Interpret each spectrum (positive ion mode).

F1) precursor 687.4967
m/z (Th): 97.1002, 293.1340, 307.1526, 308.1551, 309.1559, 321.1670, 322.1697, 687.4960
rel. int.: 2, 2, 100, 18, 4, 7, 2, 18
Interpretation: Candidate ion formulas, none certain: C37H71N2O7S+ 0.17. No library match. RT = 767 s

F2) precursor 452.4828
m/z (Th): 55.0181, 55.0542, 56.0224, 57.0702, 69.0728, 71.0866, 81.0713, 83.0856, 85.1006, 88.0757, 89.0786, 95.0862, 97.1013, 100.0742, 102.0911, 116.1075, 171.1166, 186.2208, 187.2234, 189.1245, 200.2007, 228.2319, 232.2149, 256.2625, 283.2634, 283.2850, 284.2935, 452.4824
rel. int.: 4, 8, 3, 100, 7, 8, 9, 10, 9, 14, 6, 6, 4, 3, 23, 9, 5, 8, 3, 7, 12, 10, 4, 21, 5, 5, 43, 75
ion: -, C4H7+, -, C4H9+, -, -, -, C6H11+, C6H13+, C4H10NO+, -, C7H11+, -, -, C5H12NO+, C6H14NO+, -, C12H28N+, -, -, C12H26NO+, C14H30NO+, -, C16H34NO+ (loss of C14H28), -, -, C18H38NO+ (loss of C12H24), C30H62NO+ precursor
Interpretation: C30H62NO+; most likely C30H61NO as [M+H]+. No structure assigned. This scan alone may not settle the call. Confidence 0.92. RT = 782 s.
Possible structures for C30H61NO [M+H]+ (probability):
- triacontanamide, CCCCCCCCCCCCCCCCCCCCCCCCCCCCCC(N)=O, p=0.47
- other, p=0.53

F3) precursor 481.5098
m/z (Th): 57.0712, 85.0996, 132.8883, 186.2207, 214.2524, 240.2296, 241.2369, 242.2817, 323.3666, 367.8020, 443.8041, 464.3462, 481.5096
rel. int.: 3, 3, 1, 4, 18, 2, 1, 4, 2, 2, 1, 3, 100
ion: -, -, -, C12H28N+, C14H32N+, -, -, -, C23H47+ (loss of C8H18N2O), -, -, -, C31H65N2O+ precursor
Interpretation: C31H65N2O+; most likely C31H64N2O as [M+H]+. No structure assigned. This scan alone may not settle the call. Confidence 0.83. RT = 787 s.
Possible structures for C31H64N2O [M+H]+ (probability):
- 1-dodecyl-3-octadecylurea, CCCCCCCCCCCCCCCCCCNC(=O)NCCCCCCCCCCCC, p=0.14
- CCCCCCCCCCCCCCCCNC(=O)NCCCCCCCCCCCCCC (in silico), p=0.07
- other, p=0.79

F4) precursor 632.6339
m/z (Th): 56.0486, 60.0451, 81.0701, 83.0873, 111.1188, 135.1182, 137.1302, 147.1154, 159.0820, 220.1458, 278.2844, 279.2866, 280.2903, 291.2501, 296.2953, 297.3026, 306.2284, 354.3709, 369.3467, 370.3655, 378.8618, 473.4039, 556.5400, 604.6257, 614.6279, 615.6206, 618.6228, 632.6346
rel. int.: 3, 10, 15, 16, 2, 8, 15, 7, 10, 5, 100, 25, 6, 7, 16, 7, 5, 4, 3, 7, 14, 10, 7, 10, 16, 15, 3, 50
ion: -, C2H6NO+, C6H9+, -, -, -, -, -, -, -, C19H36N+, -, -, -, C19H38NO+, -, -, -, -, C23H48NO2+, -, -, -, -, -, -, -, C42H82NO2+ precursor
Interpretation: Tentative composition C42H82NO2+. Confidence 0.86. RT = 789 s

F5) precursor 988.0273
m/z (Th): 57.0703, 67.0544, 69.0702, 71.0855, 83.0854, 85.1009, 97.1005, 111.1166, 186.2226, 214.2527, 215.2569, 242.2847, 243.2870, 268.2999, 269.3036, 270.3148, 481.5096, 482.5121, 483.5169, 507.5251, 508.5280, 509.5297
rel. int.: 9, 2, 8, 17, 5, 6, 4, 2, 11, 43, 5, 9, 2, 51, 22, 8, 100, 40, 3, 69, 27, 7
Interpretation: Fragments with one fitting formula: 85.1009 C6H13+, 71.0855 C5H11+, 69.0702 C5H9+, 57.0703 C4H9+. No confident formula. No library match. RT = 798 s

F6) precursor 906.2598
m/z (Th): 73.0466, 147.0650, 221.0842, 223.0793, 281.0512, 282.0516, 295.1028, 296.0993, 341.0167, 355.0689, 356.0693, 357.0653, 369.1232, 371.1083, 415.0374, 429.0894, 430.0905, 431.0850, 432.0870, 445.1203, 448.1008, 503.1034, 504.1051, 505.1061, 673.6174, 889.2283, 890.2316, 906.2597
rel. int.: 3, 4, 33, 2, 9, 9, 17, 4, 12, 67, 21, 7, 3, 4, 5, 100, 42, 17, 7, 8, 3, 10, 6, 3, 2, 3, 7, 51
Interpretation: Reads as siloxane background ion. Confidence 0.95. RT = 811 s

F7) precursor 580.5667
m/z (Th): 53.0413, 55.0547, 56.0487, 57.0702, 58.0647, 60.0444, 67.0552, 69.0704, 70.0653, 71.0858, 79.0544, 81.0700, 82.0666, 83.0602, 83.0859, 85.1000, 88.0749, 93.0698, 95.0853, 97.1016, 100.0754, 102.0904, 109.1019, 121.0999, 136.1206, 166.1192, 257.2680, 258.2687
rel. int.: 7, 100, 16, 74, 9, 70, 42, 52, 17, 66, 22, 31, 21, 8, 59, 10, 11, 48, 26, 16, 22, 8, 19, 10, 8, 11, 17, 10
ion: -, C4H7+, C3H6N+, C4H9+, C3H8N+, C2H6NO+, -, C5H9+, C4H8N+, C5H11+, C6H7+, C6H9+, -, -, C6H11+, -, C4H10NO+, C7H9+, C7H11+, C7H13+, C5H10NO+, C5H12NO+, C8H13+, -, -, -, -, -
Interpretation: Tentatively the lipid Cer 37:1;O2 (C37H73NO3, [M+H]+). Confidence 0.59. RT = 817 s

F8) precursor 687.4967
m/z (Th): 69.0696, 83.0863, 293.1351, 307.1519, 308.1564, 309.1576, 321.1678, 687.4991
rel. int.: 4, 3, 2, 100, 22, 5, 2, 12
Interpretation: Candidate ion formulas, none certain: C37H71N2O7S+ 0.16; C40H67N2O7+ 0.09. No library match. RT = 817 s

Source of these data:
Source: Tunicata
Instrument: 6545 Q-TOF LC/MS
Study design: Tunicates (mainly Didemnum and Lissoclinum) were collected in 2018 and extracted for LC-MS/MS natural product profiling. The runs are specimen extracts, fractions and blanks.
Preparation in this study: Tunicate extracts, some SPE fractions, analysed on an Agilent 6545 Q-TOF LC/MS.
Method: Agilent 6545 Q-TOF LC/MS
Material: tunicate
Title: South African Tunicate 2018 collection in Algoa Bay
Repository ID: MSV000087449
